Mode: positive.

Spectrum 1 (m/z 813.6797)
184.0739: 1.000
194.1134: 0.114
138.0534: 0.101 C7H8NO2+
173.1320: 0.101 C13H17+
556.0518: 0.100
166.0519: 0.098
265.2942: 0.098
578.5937: 0.095
186.0712: 0.094
655.8172: 0.090
143.1542: 0.086 C8H19N2+
265.2456: 0.086
337.2760: 0.084
65.8962: 0.081
465.2077: 0.081
486.9940: 0.081
673.6419: 0.081
183.2063: 0.080
185.0757: 0.080
653.3606: 0.080
208.0052: 0.078
808.6826: 0.078
Identity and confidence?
A weak lead: SM 42:2;O2, C47H93N2O6P, [M+H]+. This scan alone may not settle the call. (p = 0.69). Eluted at 8.8 min.

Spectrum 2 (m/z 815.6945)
184.0741: 1.000
185.0729: 0.134
259.1679: 0.122 C17H23O2+
183.7796: 0.119
205.1135: 0.116
184.8905: 0.109
146.9825: 0.108 C4H4O4P+
464.3328: 0.100
265.1481: 0.097
564.6719: 0.090
202.0813: 0.087
138.0579: 0.085
183.9791: 0.085
446.7300: 0.085
450.3254: 0.085
541.3043: 0.085
220.0556: 0.084
339.2887: 0.084
681.0194: 0.081
460.6775: 0.077
184.9869: 0.074
238.0620: 0.072 C11H13NO3P+
Which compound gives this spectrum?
A weak lead: SM 42:1;O2, C47H95N2O6P, [M+H]+. (p = 0.58). Eluted at 9.2 min.

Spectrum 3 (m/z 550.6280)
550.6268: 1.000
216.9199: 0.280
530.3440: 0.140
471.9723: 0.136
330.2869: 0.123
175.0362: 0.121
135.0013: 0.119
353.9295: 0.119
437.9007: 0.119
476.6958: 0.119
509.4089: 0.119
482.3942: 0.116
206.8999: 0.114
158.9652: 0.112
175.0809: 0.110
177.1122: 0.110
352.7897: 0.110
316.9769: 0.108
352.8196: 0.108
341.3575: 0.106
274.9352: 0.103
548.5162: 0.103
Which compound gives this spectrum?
Ion formula probably C38H80N+. Some main peaks are unassigned, so the spectrum may be mixed. Eluted at 10.1 min.

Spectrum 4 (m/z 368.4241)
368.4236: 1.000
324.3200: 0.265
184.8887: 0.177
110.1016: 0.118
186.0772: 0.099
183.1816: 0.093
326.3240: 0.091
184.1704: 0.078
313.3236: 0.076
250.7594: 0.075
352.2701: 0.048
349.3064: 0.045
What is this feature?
Ion formula probably C25H54N+. Eluted at 10.2 min.

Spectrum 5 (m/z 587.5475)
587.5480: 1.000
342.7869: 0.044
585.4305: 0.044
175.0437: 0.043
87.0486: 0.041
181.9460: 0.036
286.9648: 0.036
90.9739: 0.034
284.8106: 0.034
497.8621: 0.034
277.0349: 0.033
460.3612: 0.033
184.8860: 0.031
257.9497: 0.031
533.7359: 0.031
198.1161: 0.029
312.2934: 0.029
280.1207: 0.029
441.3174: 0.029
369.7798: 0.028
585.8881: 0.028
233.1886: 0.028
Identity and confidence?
Ion formula probably C36H72N2NaO2+. This ion alone may not settle the call. Eluted at 10.4 min.

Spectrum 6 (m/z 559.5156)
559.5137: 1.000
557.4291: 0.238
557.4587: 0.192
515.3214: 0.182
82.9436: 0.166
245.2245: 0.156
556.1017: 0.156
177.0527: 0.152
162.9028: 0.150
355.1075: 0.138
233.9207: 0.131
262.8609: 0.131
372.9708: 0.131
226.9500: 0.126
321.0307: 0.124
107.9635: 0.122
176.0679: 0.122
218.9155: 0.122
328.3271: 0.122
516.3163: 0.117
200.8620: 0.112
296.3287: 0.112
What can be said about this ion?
Ion formula probably C34H68N2NaO2+. This ion alone may not settle the call. Some main peaks are unassigned, so the spectrum may be mixed. Eluted at 10.4 min.

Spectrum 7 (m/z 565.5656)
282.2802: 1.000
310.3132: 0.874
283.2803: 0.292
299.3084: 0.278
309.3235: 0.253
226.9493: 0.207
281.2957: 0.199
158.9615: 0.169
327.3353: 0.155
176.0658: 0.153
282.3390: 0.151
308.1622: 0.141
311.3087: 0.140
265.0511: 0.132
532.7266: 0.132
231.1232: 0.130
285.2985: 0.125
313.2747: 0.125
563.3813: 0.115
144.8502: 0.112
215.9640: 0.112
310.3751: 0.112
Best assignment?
Ion formula probably C36H73N2O2+. Eluted at 10.5 min.

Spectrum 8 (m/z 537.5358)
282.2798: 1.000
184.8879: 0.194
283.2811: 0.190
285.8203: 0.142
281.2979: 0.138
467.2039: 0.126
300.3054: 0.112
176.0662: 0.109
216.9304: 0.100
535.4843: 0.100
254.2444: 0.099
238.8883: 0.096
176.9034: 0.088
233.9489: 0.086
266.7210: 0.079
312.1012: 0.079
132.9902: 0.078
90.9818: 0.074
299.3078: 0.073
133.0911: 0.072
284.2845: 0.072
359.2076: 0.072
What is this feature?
Ion formula probably C34H69N2O2+. Some main peaks are unassigned, so the spectrum may be mixed. Eluted at 10.5 min.

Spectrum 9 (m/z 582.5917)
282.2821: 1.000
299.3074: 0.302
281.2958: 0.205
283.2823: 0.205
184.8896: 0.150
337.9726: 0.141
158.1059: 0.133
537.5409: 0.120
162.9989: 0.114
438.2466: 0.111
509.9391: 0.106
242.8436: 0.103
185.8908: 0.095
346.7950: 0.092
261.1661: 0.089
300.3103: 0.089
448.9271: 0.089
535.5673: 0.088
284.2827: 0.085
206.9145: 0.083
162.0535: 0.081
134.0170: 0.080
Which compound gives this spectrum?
Ion formula C36H76N3O2+; adduct and structure open. This ion alone may not settle the call. Some main peaks are unassigned, so the spectrum may be mixed. Eluted at 10.6 min.

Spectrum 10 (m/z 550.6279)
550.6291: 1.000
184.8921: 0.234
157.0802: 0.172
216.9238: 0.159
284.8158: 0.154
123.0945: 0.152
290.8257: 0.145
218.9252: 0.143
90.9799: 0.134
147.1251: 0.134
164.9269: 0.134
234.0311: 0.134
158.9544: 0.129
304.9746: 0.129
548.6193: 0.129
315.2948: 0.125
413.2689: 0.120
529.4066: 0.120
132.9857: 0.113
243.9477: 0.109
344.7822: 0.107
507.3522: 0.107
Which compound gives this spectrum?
Ion formula probably C38H80N+. Some main peaks are unassigned, so the spectrum may be mixed. Eluted at 10.6 min.

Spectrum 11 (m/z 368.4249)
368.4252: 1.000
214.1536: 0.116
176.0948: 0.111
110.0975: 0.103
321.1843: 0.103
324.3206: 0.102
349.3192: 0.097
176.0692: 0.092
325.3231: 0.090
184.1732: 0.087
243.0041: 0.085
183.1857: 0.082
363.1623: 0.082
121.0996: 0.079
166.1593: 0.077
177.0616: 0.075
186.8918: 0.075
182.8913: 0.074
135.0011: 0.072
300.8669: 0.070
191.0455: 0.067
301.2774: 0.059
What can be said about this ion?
Ion formula C25H54N+; adduct and structure open. This scan alone may not settle the call. Eluted at 10.7 min.

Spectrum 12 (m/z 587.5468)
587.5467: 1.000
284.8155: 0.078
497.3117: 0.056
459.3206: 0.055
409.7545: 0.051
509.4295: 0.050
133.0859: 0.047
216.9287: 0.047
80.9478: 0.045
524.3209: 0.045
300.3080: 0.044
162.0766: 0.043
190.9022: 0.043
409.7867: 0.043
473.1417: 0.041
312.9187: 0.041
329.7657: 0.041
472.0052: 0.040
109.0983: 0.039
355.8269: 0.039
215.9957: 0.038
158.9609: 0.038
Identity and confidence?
Ion formula probably C36H72N2NaO2+. This ion alone may not settle the call. Eluted at 10.9 min.

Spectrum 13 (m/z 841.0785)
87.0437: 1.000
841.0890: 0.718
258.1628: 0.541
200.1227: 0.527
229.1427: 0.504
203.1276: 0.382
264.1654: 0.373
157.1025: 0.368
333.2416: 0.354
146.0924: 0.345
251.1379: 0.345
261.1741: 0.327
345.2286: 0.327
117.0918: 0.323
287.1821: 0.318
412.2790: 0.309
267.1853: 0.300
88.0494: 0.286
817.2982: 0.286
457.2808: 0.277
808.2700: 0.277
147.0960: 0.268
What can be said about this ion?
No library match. No formula scored well. Eluted at 11.0 min.

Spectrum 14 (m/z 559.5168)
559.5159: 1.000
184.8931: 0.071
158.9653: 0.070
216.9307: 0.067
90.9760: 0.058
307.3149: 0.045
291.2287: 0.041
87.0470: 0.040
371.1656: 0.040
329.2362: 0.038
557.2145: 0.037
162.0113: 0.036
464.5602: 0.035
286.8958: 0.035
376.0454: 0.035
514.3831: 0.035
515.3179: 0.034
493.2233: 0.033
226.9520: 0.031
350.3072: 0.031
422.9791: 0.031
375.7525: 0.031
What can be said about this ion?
Ion formula probably C34H68N2NaO2+. This ion alone may not settle the call. Eluted at 11.1 min.

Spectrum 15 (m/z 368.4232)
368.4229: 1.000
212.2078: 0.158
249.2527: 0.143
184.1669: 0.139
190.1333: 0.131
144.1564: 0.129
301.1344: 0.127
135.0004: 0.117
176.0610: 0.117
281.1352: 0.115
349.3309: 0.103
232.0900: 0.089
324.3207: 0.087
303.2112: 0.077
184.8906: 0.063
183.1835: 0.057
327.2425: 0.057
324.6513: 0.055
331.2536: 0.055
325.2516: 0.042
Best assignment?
Ion formula probably C25H54N+. This scan alone may not settle the call. Eluted at 11.8 min.

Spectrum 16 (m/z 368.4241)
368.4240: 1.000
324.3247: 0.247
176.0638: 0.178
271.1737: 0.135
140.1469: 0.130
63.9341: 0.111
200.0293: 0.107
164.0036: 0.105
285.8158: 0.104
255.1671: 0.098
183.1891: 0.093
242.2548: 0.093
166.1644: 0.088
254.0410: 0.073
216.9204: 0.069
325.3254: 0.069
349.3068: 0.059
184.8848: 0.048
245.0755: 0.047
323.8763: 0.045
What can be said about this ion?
Ion formula probably C25H54N+. This scan alone may not settle the call. Some main peaks are unassigned, so the spectrum may be mixed. Eluted at 12.9 min.

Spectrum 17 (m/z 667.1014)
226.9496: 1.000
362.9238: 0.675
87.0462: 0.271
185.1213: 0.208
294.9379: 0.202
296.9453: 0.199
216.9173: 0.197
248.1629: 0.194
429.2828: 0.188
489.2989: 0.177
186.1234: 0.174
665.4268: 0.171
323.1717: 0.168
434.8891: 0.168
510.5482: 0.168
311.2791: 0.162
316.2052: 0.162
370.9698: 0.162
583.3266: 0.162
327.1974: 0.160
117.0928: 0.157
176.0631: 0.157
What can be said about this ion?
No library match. Ranked ion formulas (unconfirmed): C20H30N4NaO16P2+ 0.64. The first would be C20H30N4O16P2 as [M+Na]+. Eluted at 12.9 min.

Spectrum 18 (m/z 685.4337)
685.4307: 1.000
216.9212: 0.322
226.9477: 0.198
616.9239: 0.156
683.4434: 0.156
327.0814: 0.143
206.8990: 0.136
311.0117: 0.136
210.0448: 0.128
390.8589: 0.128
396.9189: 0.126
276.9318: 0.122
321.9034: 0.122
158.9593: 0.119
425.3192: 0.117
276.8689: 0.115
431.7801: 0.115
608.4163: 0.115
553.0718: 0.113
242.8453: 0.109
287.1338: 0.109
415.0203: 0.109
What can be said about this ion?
Ion formula C42H63NaO4P+; adduct and structure open. This ion alone may not settle the call. Some main peaks are unassigned, so the spectrum may be mixed. Eluted at 13.0 min.

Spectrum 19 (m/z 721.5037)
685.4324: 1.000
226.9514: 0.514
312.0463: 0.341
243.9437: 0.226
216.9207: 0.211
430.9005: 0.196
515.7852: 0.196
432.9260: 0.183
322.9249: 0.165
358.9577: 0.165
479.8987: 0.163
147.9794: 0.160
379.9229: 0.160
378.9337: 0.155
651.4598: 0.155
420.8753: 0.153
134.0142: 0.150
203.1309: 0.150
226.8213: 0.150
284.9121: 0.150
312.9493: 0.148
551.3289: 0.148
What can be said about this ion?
Ion formula probably C38H74O10P+. This scan alone may not settle the call. Some main peaks are unassigned, so the spectrum may be mixed. Eluted at 13.1 min.

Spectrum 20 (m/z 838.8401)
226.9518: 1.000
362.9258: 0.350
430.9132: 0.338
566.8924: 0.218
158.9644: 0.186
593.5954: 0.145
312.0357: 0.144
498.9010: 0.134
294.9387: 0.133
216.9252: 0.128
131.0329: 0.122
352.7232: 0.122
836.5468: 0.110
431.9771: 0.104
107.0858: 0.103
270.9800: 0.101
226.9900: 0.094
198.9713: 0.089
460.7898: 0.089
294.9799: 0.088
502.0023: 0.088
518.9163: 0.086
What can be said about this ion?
Likely salt cluster ion: C12H12O24Na13+. This scan alone may not settle the call. (p = 0.70). Eluted at 13.2 min.

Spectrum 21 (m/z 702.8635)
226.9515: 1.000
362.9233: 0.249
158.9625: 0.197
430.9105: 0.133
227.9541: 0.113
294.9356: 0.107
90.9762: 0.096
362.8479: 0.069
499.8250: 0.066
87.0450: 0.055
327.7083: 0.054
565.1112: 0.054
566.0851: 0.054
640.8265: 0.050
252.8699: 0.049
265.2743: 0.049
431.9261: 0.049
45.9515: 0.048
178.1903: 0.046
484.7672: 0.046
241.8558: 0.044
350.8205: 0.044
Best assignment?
Likely salt cluster ion: C7H14O21P2Na9+. This scan alone may not settle the call. (p = 0.79). Eluted at 13.2 min.

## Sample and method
Acquired on: maXis
Run type: blank
Dataset: CF Strains Todd Hewitt Agar
